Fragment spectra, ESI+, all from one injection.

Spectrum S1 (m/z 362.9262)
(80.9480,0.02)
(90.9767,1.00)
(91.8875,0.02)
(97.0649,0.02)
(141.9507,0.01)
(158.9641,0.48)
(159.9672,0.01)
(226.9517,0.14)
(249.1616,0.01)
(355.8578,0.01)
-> Likely salt cluster ion: C5H5O10Na6+. Confidence 0.94. tR 363 s.

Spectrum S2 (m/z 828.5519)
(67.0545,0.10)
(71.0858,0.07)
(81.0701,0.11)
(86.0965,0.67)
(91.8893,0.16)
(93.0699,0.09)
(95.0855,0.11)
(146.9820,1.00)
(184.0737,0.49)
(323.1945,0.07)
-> Fragment formulas: 146.9820 C2H5NaO4P+, 95.0855 C7H11+, 93.0699 C7H9+, 86.0965 C5H12N+, 81.0701 C6H9+, 67.0545 C5H7+. Probably PC 38:6, C46H80NO8P, as [M+Na]+. Confidence 0.76. tR 378 s.

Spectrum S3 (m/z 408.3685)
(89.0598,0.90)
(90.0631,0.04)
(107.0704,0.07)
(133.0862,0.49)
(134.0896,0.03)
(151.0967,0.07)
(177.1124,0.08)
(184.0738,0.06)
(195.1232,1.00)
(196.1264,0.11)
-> Fragments: 195.1232 C8H19O5+, 151.0967 C6H15O4+, 107.0704 C4H11O3+. [M+NH4]+ of C22H46O5; a weak lead is 2-[2-[2-(2-tetradecoxyethoxy)ethoxy]ethoxy]ethanol, CCCCCCCCCCCCCCOCCOCCOCCOCCO or something close to it. Class: Organooxygen compounds. Confidence 0.64. tR 394 s.
Possible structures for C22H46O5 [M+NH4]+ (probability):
  2-[2-[2-(2-tetradecoxyethoxy)ethoxy]ethoxy]ethanol, CCCCCCCCCCCCCCOCCOCCOCCOCCO (64%)
  not listed (36%)

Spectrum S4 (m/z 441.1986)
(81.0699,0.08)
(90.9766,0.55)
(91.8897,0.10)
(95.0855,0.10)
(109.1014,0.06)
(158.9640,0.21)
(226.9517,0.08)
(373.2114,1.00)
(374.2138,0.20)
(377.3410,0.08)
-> Ion formula probably C18H33O12+. The call may need more than this one scan. Much of the strong signal is not assigned to this ion. tR 389 s.

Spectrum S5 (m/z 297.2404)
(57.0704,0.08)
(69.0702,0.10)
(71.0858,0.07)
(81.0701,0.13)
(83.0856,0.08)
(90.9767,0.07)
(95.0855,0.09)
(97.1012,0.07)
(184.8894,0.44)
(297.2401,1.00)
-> Ion formula probably C16H34NaO3+. Another ion of the same compound would help confirm this. Confidence 0.54. tR 363 s.

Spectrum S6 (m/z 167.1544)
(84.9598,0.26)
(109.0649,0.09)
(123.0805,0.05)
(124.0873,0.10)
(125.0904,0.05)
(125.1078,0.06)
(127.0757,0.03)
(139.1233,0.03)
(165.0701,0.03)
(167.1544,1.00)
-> Ion formula probably C10H19N2+. The call may need more than this one scan. tR 382 s.

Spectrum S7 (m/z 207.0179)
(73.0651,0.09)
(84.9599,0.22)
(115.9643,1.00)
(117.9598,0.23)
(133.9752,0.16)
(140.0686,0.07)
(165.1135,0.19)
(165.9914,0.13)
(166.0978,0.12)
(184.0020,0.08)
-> Likely inorganic or metal-containing ion. This scan alone may not settle the call. Confidence 0.78. tR 379 s.

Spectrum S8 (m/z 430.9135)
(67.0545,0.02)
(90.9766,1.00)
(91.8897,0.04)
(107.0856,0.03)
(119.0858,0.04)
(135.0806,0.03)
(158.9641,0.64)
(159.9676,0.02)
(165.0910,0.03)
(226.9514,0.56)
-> Likely salt cluster ion: C6H6O12Na7+. Confidence 0.84. tR 390 s.

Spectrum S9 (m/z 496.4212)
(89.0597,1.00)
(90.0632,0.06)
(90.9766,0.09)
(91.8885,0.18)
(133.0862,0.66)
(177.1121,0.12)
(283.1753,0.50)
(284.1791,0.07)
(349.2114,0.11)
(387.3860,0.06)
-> Likely formula C26H54O7 ([M+NH4]+, ion C26H58NO7+). Class: Organooxygen compounds. This scan alone may not settle the call. Confidence 0.90. tR 391 s.
Possible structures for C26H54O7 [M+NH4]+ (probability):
  3,6,9,12,15,18-Hexaoxadotriacontan-1-ol, CCCCCCCCCCCCCCOCCOCCOCCOCCOCCOCCO (38%)
  not listed (62%)

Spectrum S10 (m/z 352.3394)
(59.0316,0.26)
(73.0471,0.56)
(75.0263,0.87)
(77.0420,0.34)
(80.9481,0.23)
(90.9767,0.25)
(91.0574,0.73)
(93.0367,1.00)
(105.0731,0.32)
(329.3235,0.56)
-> Unknown. tR 385 s.

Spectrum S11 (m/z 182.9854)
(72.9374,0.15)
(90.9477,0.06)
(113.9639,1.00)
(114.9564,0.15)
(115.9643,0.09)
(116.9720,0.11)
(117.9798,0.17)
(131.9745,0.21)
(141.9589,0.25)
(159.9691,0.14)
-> Likely inorganic or metal-containing ion. Confidence 0.80. tR 377 s.

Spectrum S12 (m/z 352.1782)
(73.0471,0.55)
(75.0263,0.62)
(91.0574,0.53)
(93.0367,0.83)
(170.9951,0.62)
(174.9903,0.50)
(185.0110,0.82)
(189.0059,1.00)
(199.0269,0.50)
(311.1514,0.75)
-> Unassigned. tR 388 s.

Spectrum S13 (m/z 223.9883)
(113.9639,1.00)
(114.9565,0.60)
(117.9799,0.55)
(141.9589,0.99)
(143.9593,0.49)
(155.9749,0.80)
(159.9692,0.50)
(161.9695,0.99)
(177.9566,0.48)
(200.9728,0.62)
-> Likely inorganic or metal-containing ion. Confidence 0.80. tR 382 s.

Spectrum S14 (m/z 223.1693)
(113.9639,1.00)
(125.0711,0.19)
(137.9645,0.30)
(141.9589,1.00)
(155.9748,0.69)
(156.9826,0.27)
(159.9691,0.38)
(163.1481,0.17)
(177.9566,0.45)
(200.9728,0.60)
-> Likely formula C14H22O2 ([M+H]+, ion C14H23O2+). Much of the strong signal is not assigned to this ion. tR 383 s.

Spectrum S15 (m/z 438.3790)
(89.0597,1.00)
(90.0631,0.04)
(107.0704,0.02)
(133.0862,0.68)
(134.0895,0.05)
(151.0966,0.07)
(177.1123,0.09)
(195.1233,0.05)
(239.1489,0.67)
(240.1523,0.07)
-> Fragment formulas: 239.1489 C10H23O6+, 195.1233 C8H19O5+, 151.0966 C6H15O4+. Likely formula C23H48O6 ([M+NH4]+, ion C23H52NO6+). Class: Organooxygen compounds. Confidence 0.89. tR 373 s.
Possible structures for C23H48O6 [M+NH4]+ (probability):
  2-[2-[2-[2-(2-tridecoxyethoxy)ethoxy]ethoxy]ethoxy]ethanol, CCCCCCCCCCCCCOCCOCCOCCOCCOCCO (20%)
  CCCCCCCCCCCC(C)OCCOCCOCCOCCOCCO (in silico) (11%)
  not listed (69%)

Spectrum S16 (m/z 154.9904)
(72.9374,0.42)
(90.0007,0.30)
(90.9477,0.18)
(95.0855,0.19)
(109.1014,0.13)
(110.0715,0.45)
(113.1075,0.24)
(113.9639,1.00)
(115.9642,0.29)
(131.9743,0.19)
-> Likely iron adduct ion: FeC4H7N2O+. Confidence 0.97. tR 393 s.

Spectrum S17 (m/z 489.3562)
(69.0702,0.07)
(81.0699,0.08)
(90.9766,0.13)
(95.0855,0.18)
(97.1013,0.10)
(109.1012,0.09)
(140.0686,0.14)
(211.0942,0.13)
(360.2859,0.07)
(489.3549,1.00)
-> Ion formula probably C28H50NaO5+. Another ion of the same compound would help confirm this. tR 387 s.

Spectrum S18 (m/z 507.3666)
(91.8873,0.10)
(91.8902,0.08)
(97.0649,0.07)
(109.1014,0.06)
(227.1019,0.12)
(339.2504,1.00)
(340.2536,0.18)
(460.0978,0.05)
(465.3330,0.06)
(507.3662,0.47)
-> Ion formula probably C30H51O6+. Another ion of the same compound would help confirm this. tR 376 s.

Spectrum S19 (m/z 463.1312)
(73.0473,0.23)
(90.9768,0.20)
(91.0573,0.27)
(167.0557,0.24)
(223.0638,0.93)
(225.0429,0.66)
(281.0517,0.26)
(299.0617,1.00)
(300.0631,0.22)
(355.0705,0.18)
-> Unknown. tR 379 s.

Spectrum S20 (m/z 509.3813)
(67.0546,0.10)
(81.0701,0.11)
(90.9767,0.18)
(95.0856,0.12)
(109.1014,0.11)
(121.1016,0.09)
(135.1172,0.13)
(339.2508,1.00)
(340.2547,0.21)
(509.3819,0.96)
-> Likely formula C28H54O6 ([M+Na]+, ion C28H54NaO6+). Class: Fatty Acyls. Another ion of the same compound would help confirm this. Confidence 0.89. tR 380 s.

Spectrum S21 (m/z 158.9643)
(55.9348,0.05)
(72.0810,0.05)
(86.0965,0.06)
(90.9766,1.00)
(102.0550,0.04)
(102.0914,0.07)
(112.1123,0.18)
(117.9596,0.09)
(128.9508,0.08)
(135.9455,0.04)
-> Likely inorganic or metal-containing ion. Confidence 0.80. tR 393 s.

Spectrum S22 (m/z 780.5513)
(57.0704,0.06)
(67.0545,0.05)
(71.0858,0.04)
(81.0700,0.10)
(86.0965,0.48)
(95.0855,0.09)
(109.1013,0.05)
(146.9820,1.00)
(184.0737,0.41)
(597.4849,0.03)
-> Fragments: 184.0737 C5H15NO4P+, 95.0855 C7H11+, 86.0965 C5H12N+, 81.0700 C6H9+. Ion formula probably C44H79NO8P+. Much of the strong signal is not assigned to this ion. tR 391 s.

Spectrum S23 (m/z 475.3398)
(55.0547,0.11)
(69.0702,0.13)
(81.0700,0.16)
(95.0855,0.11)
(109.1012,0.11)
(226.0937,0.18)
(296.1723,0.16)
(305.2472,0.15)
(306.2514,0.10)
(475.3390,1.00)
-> Ion formula probably C27H48NaO5+. Another ion of the same compound would help confirm this. tR 387 s.

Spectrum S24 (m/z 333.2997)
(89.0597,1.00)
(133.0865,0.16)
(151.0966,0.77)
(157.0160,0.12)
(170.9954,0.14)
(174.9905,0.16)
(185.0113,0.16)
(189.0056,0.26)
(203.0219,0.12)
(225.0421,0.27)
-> [M+H]+ of C19H40O4; a weak lead is 2-[2-(2-tridecoxyethoxy)ethoxy]ethanol, CCCCCCCCCCCCCOCCOCCOCCO or something close to it. Class: Organooxygen compounds. Confidence 0.62. tR 375 s.
Possible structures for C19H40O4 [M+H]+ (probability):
  2-[2-(2-tridecoxyethoxy)ethoxy]ethanol, CCCCCCCCCCCCCOCCOCCOCCO (62%)
  not listed (38%)

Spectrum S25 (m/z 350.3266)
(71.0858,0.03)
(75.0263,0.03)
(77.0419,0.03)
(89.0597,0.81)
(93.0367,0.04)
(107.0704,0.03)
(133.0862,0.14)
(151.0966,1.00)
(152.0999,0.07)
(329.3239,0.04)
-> [M+NH4]+ of C19H40O4; a weak lead is 2-[2-(2-tridecoxyethoxy)ethoxy]ethanol, CCCCCCCCCCCCCOCCOCCOCCO or something close to it. Class: Organooxygen compounds. Confidence 0.50. tR 374 s.
Possible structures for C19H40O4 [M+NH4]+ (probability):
  2-[2-(2-tridecoxyethoxy)ethoxy]ethanol, CCCCCCCCCCCCCOCCOCCOCCO (50%)
  2-[2-(2-tridecan-2-yloxyethoxy)ethoxy]ethanol, CCCCCCCCCCCC(C)OCCOCCOCCO (9%)
  not listed (41%)

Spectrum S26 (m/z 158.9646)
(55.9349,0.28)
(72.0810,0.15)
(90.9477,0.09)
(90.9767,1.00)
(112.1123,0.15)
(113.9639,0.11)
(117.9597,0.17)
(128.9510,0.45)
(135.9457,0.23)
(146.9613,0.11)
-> Likely inorganic or metal-containing ion. Confidence 0.80. tR 369 s.

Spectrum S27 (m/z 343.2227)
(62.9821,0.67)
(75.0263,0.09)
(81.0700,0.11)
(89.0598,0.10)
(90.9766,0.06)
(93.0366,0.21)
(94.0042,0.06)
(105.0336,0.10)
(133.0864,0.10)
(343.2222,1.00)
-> Fragments with one fitting formula: 133.0864 C6H13O3+, 89.0598 C4H9O2+, 81.0700 C6H9+. tR 371 s.

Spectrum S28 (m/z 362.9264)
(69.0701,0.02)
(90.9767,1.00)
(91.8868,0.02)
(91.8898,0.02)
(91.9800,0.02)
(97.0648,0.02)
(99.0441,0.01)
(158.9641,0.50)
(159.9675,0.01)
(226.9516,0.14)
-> Likely salt cluster ion: C5H5O10Na6+. Confidence 0.94. tR 384 s.

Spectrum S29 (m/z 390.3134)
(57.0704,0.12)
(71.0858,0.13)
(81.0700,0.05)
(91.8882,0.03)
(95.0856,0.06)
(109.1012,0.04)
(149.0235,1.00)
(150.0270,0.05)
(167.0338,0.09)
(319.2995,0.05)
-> Tentative formulas, best first: C21H45NO3P+ 0.09. Fragments with one fitting formula: 95.0856 C7H11+, 81.0700 C6H9+, 71.0858 C5H11+, 57.0704 C4H9+. tR 389 s.

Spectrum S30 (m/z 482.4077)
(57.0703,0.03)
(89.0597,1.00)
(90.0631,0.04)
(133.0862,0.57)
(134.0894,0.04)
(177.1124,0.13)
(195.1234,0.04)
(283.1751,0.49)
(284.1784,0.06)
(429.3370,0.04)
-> Fragments with one fitting formula: 133.0862 C6H13O3+, 89.0597 C4H9O2+. tR 372 s.

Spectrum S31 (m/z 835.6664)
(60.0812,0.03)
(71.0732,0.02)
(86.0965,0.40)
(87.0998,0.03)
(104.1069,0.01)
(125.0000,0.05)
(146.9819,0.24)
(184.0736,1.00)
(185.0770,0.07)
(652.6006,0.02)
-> Main product ions: 146.9819 C2H5NaO4P+, 86.0965 C5H12N+. Ion formula probably C47H93N2NaO6P+. Confidence 0.60. tR 388 s.

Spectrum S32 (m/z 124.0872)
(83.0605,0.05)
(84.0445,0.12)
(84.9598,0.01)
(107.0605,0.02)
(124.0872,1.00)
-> Fragments: 107.0605 C6H7N2+, 83.0605 C4H7N2+. Ion formula C6H10N3+; adduct and structure open. tR 386 s.

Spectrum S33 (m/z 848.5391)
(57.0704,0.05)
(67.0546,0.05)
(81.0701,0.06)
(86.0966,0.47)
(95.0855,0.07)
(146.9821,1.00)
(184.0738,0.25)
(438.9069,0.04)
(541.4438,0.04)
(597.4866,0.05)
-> Fragments with one fitting formula: 95.0855 C7H11+, 86.0966 C5H12N+, 81.0701 C6H9+, 57.0704 C4H9+. tR 378 s.

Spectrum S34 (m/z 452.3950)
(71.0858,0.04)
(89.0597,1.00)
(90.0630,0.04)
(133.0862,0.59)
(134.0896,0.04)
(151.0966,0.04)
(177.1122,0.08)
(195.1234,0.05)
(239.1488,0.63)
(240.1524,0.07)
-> Fragment formulas: 239.1488 C10H23O6+, 195.1234 C8H19O5+, 151.0966 C6H15O4+. Likely CCCCCCCCCCCCCCOCCOCCOCCOCCOCCO or a close isomer (C24H50O6, [M+NH4]+). Class: Organooxygen compounds. Confidence 0.74. tR 392 s.
Possible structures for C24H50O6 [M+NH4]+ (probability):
  CCCCCCCCCCCCCCOCCOCCOCCOCCOCCO (74%)
  not listed (26%)

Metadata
Organism or sample type: Homo sapiens
Mass spectrometer: Q Exactive
Study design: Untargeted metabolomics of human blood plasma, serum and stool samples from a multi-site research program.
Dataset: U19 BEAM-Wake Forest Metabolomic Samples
Tags: Serum, Plasma, Fecal
MassIVE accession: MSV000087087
